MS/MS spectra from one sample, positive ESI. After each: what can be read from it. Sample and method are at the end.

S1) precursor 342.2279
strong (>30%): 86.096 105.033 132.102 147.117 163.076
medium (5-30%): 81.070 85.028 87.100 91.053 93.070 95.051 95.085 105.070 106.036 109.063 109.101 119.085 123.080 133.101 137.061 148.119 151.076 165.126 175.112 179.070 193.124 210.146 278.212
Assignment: Ion formula probably C18H32NO5+. Eluted at 348 s.
Assigned peaks: 81.070 C6H9+ | 85.028 C4H5O2+ | 86.096 C5H12N+ | 91.053 C7H7+ | 93.070 C7H9+ | 95.085 C7H11+ | 105.033 C7H5O+ | 105.070 C8H9+ | 109.101 C8H13+ | 119.085 C9H11+ | 123.080 C8H11O+ | 132.102 C6H14NO2+ | 133.101 C10H13+ | 147.117 C11H15+ | 151.076 C9H11O2+ | 163.076 C10H11O2+ | 175.112 C12H15O+ | 179.070 C10H11O3+ | 193.124 C12H17O2+ | 278.212 C17H28NO2+ (CH2O2 + H2O lost)

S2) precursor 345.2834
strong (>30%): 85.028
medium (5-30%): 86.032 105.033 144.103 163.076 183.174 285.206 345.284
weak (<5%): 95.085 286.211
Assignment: Ion formula probably C19H38NO4+. The selected precursor is its M+1 isotope peak. Eluted at 342 s.

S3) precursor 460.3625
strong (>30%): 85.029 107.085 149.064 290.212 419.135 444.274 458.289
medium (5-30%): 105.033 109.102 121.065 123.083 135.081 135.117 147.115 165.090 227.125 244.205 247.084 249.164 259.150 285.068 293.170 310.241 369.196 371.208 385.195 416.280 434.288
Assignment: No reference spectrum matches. No confident formula. Small ions: 135.081 C9H11O+, 109.102 C8H13+, 85.029 C4H5O2+. Eluted at 333 s.

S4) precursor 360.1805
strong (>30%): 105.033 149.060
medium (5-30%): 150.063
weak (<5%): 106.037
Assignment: Ion formula probably C20H26NO5+. Eluted at 361 s.
Assigned peaks: 105.033 C7H5O+ | 149.060 C9H9O2+

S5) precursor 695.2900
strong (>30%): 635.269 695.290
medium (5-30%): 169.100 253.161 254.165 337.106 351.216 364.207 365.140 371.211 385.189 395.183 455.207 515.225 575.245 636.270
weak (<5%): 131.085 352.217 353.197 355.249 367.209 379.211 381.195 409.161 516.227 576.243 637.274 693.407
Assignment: Ion formula probably C32H48NaO15+. Eluted at 330 s.
Assigned peaks: 131.085 C10H11+ | 253.161 C18H21O+ | 353.197 C19H29O6+ | 385.189 C19H29O8+ | 395.183 C22H28NaO5+ | 409.161 C22H26NaO6+ | 515.225 C26H36NaO9+ | 635.269 C30H44NaO13+ (C2H4O2 lost) | 695.290 C32H48NaO15+ precursor

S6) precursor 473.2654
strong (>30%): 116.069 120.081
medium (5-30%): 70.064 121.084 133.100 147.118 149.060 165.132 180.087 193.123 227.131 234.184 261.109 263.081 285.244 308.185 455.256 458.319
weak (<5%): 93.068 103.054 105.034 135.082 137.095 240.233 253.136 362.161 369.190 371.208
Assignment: Likely formula C26H36N2O6 ([M+H]+, ion C26H37N2O6+). A better scan would help confirm this. Eluted at 349 s.
Assigned peaks: 70.064 C4H8N+ | 103.054 C8H7+ | 105.034 C7H5O+ | 120.081 C8H10N+ | 133.100 C10H13+ | 135.082 C9H11O+ | 149.060 C9H9O2+ | 180.087 C6H14NO5+ | 193.123 C12H17O2+ | 240.233 C15H30NO+ | 253.136 C16H17N2O+ | 261.109 C10H17N2O6+ | 308.185 C17H26NO4+ | 362.161 C19H24NO6+ | 455.256 C26H35N2O5+ (H2O lost)

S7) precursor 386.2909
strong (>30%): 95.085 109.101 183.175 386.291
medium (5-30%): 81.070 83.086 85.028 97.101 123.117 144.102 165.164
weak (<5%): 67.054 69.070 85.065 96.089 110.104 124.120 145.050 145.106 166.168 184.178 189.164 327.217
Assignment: Likely formula C21H39NO5 ([M+H]+, ion C21H40NO5+). Eluted at 327 s.
Assigned peaks: 67.054 C5H7+ | 81.070 C6H9+ | 83.086 C6H11+ | 85.028 C4H5O2+ | 95.085 C7H11+ | 97.101 C7H13+ | 109.101 C8H13+ | 123.117 C9H15+ | 144.102 C7H14NO2+ | 145.050 C6H9O4+ | 165.164 C12H21+ | 183.175 C12H23O+ | 327.217 C18H31O5+ (C3H9N lost) | 386.291 C21H40NO5+ precursor

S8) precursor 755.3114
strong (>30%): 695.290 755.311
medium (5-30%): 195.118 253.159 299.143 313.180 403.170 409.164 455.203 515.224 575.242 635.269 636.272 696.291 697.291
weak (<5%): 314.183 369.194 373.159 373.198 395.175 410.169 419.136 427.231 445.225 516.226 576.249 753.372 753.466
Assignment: Ion formula probably C34H52NaO17+. Eluted at 333 s.
Assigned peaks: 195.118 C15H15+ | 313.180 C20H25O3+ | 419.136 C21H23O9+ | 445.225 C25H33O7+ | 455.203 C24H32NaO7+ | 515.224 C26H36NaO9+ | 695.290 C32H48NaO15+ (C2H4O2 lost) | 755.311 C34H52NaO17+ precursor

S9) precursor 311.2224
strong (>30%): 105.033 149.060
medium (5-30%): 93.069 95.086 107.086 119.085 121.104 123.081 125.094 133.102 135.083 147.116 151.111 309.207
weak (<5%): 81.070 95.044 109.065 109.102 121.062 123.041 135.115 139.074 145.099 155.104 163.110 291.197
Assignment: Likely formula C18H30O4 ([M+H]+, ion C18H31O4+). Eluted at 333 s.
Assigned peaks: 93.069 C7H9+ | 95.086 C7H11+ | 105.033 C7H5O+ | 107.086 C8H11+ | 109.065 C7H9O+ | 109.102 C8H13+ | 119.085 C9H11+ | 123.081 C8H11O+ | 133.102 C10H13+ | 147.116 C11H15+ | 149.060 C9H9O2+ | 151.111 C10H15O+

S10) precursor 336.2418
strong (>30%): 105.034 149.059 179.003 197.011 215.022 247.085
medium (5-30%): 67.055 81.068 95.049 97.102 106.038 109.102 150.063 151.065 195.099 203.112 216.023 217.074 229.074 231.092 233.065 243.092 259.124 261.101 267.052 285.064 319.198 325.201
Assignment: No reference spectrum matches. No confident formula. Small ions: 109.102 C8H13+, 97.102 C7H13+, 67.055 C5H7+. Eluted at 374 s.

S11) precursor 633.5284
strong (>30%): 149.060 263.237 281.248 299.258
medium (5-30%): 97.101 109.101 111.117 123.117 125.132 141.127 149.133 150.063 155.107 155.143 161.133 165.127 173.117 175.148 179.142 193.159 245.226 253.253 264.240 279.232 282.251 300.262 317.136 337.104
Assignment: Ion formula probably C36H73O8+. A better scan would help confirm this. Eluted at 366 s.
Assigned peaks: 97.101 C7H13+ | 109.101 C8H13+ | 111.117 C8H15+ | 123.117 C9H15+ | 125.132 C9H17+ | 141.127 C9H17O+ | 149.060 C9H9O2+ | 149.133 C11H17+ | 155.107 C9H15O2+ | 155.143 C10H19O+ | 161.133 C12H17+ | 165.127 C11H17O+ | 173.117 C9H17O3+ | 175.148 C13H19+ | 179.142 C12H19O+ | 193.159 C13H21O+ | 245.226 C18H29+ | 253.253 C17H33O+ | 263.237 C18H31O+ | 279.232 C18H31O2+ | 281.248 C18H33O2+ | 299.258 C18H35O3+

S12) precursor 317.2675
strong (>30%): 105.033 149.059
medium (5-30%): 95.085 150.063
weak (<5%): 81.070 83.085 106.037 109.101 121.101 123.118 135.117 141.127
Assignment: Likely formula C18H36O4 ([M+H]+, ion C18H37O4+). Eluted at 377 s.

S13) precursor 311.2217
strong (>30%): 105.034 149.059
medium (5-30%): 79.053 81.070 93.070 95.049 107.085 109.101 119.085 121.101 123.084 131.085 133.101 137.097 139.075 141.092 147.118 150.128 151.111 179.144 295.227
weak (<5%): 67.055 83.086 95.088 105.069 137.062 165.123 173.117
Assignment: Ion formula probably C18H31O4+. Eluted at 356 s.
Assigned peaks: 67.055 C5H7+ | 79.053 C6H7+ | 81.070 C6H9+ | 83.086 C6H11+ | 93.070 C7H9+ | 95.049 C6H7O+ | 105.034 C7H5O+ | 105.069 C8H9+ | 107.085 C8H11+ | 109.101 C8H13+ | 119.085 C9H11+ | 121.101 C9H13+ | 131.085 C10H11+ | 133.101 C10H13+ | 137.097 C9H13O+ | 139.075 C8H11O2+ | 141.092 C8H13O2+ | 147.118 C11H15+ | 149.059 C9H9O2+ | 151.111 C10H15O+ | 173.117 C9H17O3+ | 179.144 C12H19O+

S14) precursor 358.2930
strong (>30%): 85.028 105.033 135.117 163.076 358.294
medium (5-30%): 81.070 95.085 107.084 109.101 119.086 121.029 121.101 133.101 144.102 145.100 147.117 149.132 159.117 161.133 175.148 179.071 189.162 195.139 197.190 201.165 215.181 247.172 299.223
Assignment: Ion formula probably C20H40NO4+. Class: Fatty Acyls. A better scan would help confirm this. Eluted at 354 s.
Assigned peaks: 81.070 C6H9+ | 85.028 C4H5O2+ | 95.085 C7H11+ | 105.033 C7H5O+ | 107.084 C8H11+ | 109.101 C8H13+ | 119.086 C9H11+ | 121.029 C7H5O2+ | 121.101 C9H13+ | 133.101 C10H13+ | 135.117 C10H15+ | 144.102 C7H14NO2+ | 147.117 C11H15+ | 149.132 C11H17+ | 159.117 C12H15+ | 161.133 C12H17+ | 163.076 C10H11O2+ | 175.148 C13H19+ | 195.139 C12H19O2+ | 197.190 C13H25O+ | 299.223 C17H31O4+ (C3H9N lost) | 358.294 C20H40NO4+ precursor

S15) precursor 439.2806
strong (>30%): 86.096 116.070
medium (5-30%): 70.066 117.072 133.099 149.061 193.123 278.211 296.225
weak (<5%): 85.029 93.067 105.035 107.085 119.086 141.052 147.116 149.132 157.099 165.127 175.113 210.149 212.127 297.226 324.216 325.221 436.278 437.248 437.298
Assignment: Ion formula probably C23H39N2O6+. Eluted at 344 s.
Assigned peaks: 70.066 C4H8N+ | 85.029 C4H5O2+ | 86.096 C5H12N+ | 116.070 C5H10NO2+ | 149.061 C9H9O2+ | 193.123 C12H17O2+ | 278.211 C17H28NO2+
Candidates for C23H38N2O6 [M+H]+, with the chance of each: 17% CCC(C)C(NC(=O)CC1CCC(=O)C1CCCCCO)C(=O)N1CCCC1C(=O)O (in silico) | 83% something else

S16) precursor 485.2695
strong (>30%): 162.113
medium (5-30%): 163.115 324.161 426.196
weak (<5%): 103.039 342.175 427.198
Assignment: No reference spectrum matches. Ranked ion formulas (unconfirmed): C24H41N2O6S+, score 0.10. Mass differences fit C3H9N to 426.196. Eluted at 331 s.

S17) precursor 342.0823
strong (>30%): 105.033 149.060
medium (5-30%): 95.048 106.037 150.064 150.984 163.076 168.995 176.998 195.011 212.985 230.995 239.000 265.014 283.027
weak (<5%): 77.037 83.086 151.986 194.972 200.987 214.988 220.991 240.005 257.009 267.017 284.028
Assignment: Likely calcium adduct ion: CaC17H19N2OCl+. Eluted at 362 s.

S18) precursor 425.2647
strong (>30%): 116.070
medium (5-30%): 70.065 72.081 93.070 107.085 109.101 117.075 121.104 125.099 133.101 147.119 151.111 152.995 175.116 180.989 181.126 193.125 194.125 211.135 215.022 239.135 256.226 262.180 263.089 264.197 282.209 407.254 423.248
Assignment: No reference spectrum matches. No confident formula. Small ions: 116.070 C5H10NO2+, 93.070 C7H9+, 72.081 C4H10N+, 70.065 C4H8N+. Commonly read as 70.065 (proline immonium), though other structures fit. Eluted at 325 s.

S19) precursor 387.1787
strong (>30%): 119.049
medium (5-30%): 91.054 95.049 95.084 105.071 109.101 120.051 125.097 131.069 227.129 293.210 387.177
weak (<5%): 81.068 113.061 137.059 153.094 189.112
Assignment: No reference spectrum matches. No confident formula. Small ions: 109.101 C8H13+, 105.071 C8H9+, 91.054 C7H7+. Eluted at 352 s.

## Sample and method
Organism: Homo sapiens
Mass spectrometer: maXis
Preparation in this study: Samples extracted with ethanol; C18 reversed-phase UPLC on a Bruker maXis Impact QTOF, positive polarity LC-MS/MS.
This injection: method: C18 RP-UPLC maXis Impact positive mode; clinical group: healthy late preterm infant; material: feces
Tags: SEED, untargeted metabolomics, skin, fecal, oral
